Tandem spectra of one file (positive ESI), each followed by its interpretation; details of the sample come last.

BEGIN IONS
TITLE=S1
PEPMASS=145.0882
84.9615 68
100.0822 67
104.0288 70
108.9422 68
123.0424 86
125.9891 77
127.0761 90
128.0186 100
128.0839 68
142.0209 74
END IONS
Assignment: No annotation. Retention 1.2 min.

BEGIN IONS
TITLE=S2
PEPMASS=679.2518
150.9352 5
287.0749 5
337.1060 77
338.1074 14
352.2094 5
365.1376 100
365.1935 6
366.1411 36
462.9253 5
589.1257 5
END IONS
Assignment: Tentative formulas, best first: C38H40NaO10+, score 0.09. Retention 0.9 min.

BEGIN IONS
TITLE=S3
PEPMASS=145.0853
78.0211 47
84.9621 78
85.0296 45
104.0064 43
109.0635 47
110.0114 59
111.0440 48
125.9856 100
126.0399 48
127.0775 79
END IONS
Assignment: Losses from the precursor: 2 H2O to 109.0635. Low-mass fragments fit 85.0296 C4H5O2+. Retention 1.1 min.

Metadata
Species: Homo sapiens
Instrument: maXis (Bruker Daltonics maXis series)
Preparation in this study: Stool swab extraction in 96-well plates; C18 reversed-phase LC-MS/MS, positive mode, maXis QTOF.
Material: human stool
Study: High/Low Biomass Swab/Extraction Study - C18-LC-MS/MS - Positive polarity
